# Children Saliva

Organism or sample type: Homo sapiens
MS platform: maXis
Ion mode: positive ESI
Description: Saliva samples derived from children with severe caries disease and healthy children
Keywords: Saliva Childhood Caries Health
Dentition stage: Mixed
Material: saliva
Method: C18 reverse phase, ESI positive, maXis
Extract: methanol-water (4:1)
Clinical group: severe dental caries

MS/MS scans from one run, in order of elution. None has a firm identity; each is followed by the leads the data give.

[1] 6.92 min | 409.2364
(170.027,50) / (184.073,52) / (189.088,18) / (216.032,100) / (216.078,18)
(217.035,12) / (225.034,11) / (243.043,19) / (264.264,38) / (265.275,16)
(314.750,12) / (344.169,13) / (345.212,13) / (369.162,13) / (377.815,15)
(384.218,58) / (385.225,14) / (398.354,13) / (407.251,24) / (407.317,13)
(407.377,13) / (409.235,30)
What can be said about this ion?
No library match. No confident formula.

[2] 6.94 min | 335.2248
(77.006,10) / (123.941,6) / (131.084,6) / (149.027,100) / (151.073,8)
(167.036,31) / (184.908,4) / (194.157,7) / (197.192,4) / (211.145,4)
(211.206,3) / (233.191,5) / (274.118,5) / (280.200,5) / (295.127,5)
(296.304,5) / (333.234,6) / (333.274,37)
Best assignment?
Best ion formula, uncertain: C20H31O4+. A better scan would help confirm this. Some main peaks are unassigned, so the spectrum may be mixed.

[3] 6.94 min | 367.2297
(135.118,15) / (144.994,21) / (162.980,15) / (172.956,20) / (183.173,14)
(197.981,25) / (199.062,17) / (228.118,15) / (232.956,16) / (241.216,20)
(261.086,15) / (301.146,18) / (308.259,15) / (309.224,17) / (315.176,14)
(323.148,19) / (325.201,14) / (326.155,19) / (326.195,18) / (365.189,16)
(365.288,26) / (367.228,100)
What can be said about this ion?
Best ion formula, uncertain: C24H31O3+. A better scan would help confirm this. Some main peaks are unassigned, so the spectrum may be mixed.

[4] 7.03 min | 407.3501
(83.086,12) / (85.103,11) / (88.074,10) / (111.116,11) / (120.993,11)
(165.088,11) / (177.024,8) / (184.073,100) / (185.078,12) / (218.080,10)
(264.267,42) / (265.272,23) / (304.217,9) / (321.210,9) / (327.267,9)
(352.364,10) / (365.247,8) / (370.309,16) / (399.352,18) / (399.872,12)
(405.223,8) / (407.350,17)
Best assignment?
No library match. No confident formula. Low-mass fragments fit 111.116 C8H15+, 83.086 C6H11+.

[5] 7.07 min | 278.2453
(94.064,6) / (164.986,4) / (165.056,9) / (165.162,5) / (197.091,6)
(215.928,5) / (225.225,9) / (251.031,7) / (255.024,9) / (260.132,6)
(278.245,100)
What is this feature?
Best ion formula, uncertain: C16H33NNaO+. Another ion of the same compound would help confirm this.

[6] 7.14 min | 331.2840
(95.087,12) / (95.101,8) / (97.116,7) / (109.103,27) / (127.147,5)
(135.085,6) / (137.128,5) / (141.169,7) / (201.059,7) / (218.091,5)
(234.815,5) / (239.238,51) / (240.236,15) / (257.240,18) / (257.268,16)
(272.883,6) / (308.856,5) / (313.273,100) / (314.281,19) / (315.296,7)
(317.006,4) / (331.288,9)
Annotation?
Composition C19H39O4+; not identified further. A better scan would help confirm this.

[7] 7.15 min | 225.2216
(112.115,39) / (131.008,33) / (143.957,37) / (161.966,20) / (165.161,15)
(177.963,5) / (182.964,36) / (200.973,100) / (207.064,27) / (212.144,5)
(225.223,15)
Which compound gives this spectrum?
Best ion formula, uncertain: C15H29O+. A better scan would help confirm this. Some main peaks are unassigned, so the spectrum may be mixed.

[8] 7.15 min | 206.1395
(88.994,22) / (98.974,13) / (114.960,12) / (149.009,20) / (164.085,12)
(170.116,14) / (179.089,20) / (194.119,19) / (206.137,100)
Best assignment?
Best ion formula, uncertain: C9H20NO4+. A better scan would help confirm this.

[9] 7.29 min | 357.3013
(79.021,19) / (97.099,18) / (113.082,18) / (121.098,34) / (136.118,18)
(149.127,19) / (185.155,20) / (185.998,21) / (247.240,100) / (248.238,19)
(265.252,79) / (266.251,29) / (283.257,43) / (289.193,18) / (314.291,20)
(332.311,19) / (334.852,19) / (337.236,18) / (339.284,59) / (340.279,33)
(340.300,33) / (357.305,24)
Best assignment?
Composition C21H41O4+; not identified further. Some main peaks are unassigned, so the spectrum may be mixed.

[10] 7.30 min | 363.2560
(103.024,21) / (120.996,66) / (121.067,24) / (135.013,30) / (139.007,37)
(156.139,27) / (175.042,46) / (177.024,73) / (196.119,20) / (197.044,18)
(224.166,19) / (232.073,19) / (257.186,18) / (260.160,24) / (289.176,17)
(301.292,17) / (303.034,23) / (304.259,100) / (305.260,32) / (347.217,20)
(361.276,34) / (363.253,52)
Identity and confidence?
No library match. No confident formula. Low-mass fragments fit 156.139 C9H18NO+.

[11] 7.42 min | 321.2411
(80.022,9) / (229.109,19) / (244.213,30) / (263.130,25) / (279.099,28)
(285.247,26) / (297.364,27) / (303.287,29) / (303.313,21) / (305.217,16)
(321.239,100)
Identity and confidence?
Best ion formula, uncertain: C18H34NaO3+. Another ion of the same compound would help confirm this. Some main peaks are unassigned, so the spectrum may be mixed.

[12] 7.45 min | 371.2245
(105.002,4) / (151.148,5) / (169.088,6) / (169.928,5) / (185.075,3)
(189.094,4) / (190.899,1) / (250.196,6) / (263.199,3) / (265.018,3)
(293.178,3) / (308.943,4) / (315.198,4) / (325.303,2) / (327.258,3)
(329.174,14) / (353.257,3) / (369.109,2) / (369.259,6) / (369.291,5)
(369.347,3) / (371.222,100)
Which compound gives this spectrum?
Best ion formula, uncertain: C23H31O4+. A better scan would help confirm this.

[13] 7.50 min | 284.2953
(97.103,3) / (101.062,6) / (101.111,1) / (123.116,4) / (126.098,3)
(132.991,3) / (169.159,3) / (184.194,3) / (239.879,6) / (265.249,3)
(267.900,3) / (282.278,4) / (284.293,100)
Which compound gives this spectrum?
Best ion formula, uncertain: C18H38NO+.

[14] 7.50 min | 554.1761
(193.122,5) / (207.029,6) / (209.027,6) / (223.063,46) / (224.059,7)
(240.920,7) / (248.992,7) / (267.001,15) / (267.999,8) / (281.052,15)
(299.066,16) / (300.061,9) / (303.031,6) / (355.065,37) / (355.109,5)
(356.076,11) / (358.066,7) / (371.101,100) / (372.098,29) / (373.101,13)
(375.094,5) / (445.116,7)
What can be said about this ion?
Reads as siloxane background ion. A better scan would help confirm this.

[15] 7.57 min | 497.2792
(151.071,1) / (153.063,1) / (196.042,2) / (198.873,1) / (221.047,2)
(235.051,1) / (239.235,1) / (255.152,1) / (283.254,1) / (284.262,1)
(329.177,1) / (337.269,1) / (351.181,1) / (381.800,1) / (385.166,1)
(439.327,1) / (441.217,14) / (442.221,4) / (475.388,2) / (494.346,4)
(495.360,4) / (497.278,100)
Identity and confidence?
[M+Na]+ of C28H43O4P; best candidate, uncertain: bis(2,4-ditert-butylphenyl) hydrogen phosphate, CC(C)(C)c1ccc(OP(=O)(O)Oc2ccc(C(C)(C)C)cc2C(C)(C)C)c(C(C)(C)C)c1. Another ion of the same compound would help confirm this.
Assigned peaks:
239.235 C16H31O+
441.217 C24H35NaO4P+ loss of C4H8
497.278 C28H43NaO4P+ precursor
